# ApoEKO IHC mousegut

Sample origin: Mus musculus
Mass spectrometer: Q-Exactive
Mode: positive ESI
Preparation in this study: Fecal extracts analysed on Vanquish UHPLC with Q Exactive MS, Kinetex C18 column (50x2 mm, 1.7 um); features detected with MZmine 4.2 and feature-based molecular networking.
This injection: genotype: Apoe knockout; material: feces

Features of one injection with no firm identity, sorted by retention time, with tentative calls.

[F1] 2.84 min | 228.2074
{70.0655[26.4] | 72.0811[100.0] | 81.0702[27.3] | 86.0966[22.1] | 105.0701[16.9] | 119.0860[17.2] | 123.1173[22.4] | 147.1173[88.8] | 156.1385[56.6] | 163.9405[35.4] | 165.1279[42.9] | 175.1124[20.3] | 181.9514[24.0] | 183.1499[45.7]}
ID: Tentative composition C12H26N3O+. The call may need more than this one scan.
Fragment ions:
- 183.1499: C10H19N2O+ (loss of C2H7N)
- 156.1385: C9H18NO+ (loss of C3H8N2)
- 123.1173: C9H15+ (loss of C3H11N3O)
- 119.0860: C9H11+ (loss of C3H15N3O)
- 105.0701: C8H9+ (loss of C4H17N3O)
- 86.0966: C5H12N+ (loss of C7H14N2O)
- 81.0702: C6H9+ (loss of C6H17N3O)
- 72.0811: C4H10N+ (loss of C8H16N2O)
- 70.0655: C4H8N+ (loss of C8H18N2O)

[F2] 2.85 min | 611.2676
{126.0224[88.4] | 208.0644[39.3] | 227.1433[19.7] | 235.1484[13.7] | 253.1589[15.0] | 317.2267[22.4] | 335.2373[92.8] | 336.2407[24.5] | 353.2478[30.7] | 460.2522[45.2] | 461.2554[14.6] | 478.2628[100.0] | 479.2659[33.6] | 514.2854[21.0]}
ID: C26H47N2O10S2+; most likely C26H43NO10S2 as [M+NH4]+. No structure assigned. Class: Steroids and steroid derivatives.
Fragment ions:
- 514.2854: C26H44NO7S+ (loss of H3NO3S)
- 227.1433: C16H19O+
- 208.0644: C7H14NO4S+
- 126.0224: C2H8NO3S+

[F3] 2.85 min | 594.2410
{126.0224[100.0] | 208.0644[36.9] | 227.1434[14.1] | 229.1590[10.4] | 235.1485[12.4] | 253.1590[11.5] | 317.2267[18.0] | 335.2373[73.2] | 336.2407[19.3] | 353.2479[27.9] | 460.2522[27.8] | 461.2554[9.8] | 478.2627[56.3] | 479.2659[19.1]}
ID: C26H44NO10S2+; most likely C26H43NO10S2 as [M+H]+. No structure assigned. Class: Steroids and steroid derivatives.
Fragment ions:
- 353.2479: C24H33O2+
- 335.2373: C24H31O+
- 317.2267: C24H29+
- 253.1590: C18H21O+
- 235.1485: C18H19+
- 229.1590: C16H21O+
- 227.1434: C16H19O+
- 208.0644: C7H14NO4S+
- 126.0224: C2H8NO3S+

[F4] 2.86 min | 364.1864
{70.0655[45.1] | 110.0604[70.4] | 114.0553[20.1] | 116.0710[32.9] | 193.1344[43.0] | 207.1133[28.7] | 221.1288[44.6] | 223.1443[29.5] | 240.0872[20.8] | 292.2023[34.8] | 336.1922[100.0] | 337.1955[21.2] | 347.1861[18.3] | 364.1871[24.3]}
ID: Tentative composition C18H26N3O5+. The call may need more than this one scan.
Fragment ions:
- 364.1871: precursor
- 347.1861: C18H25N3O4+•
- 336.1922: C17H26N3O4+ (loss of CO)
- 292.2023: C16H26N3O2+ (loss of C2O3)
- 240.0872: C11H14NO5+ (loss of C7H12N2)
- 223.1443: C12H19N2O2+ (loss of C6H7NO3)
- 221.1288: C12H17N2O2+ (loss of C6H9NO3)
- 207.1133: C11H15N2O2+ (loss of C7H11NO3)
- 193.1344: C11H17N2O+ (loss of C7H9NO4)
- 116.0710: C5H10NO2+
- 114.0553: C5H8NO2+
- 110.0604: C6H8NO+
- 70.0655: C4H8N+
Possible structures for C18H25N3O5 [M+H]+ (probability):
- Libenzapril, NCCCCC(NC1CCc2ccccc2N(CC(=O)O)C1=O)C(=O)O, p=0.10
- not listed, p=0.90

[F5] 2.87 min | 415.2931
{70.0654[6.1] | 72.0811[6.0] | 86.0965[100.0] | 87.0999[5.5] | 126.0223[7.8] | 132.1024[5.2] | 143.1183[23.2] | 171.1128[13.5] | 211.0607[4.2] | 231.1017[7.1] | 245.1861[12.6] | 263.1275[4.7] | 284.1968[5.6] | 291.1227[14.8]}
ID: Tentatively CC(C)CC(NC(=O)C(CC(C)C)NC(=O)C(NC(=O)C(C)N)C(C)C)C(=O)O or a related isomer (C20H38N4O5, [M+H]+). Class: Polypeptides.
Fragment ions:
- 284.1968: C14H26N3O3+ (loss of C6H13NO2)
- 245.1861: C12H25N2O3+ (loss of C8H14N2O2)
- 211.0607: C10H11O5+
- 171.1128: C8H15N2O2+
- 143.1183: C7H15N2O+
- 132.1024: C6H14NO2+
- 86.0965: C5H12N+
- 72.0811: C4H10N+
- 70.0654: C4H8N+

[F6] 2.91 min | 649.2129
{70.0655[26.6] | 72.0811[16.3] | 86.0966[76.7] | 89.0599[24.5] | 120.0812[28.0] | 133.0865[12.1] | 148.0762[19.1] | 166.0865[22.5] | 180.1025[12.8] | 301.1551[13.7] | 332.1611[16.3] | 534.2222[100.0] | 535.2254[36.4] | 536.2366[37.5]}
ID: Low-mass fragments fit 133.0865 C6H13O3+, 120.0812 C8H10N+, 89.0599 C4H9O2+, 86.0966 C5H12N+, 72.0811 C4H10N+, 70.0655 C4H8N+. No formula scored well. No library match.

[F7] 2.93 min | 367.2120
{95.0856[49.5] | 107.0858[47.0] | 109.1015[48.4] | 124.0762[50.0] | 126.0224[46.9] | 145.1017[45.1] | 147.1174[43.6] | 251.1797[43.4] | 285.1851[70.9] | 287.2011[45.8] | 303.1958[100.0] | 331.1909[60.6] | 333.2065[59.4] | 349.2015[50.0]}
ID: Losses from the precursor: H2O to 349.2015, 2 H2O to 331.1909, CH2O2 + H2O to 303.1958. Low-mass fragments fit 147.1174 C11H15+, 145.1017 C11H13+, 124.0762 C7H10NO+, 109.1015 C8H13+, 107.0858 C8H11+, 95.0856 C7H11+. No formula scored well. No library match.

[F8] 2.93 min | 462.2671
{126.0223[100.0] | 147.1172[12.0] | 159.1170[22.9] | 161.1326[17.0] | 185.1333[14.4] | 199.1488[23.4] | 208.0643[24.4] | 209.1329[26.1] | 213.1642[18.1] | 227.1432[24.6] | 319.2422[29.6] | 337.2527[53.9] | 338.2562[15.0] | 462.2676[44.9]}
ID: Tentative composition C26H40NO4S+. Possibly formed in the source.
Fragment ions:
- 462.2676: precursor
- 337.2527: C24H33O+ (loss of C2H7NO3S)
- 319.2422: C24H31+ (loss of C2H9NO4S)
- 227.1432: C16H19O+
- 213.1642: C16H21+
- 209.1329: C16H17+
- 208.0643: C7H14NO4S+
- 199.1488: C15H19+
- 185.1333: C14H17+
- 161.1326: C12H17+
- 159.1170: C12H15+
- 147.1172: C11H15+
- 126.0223: C2H8NO3S+
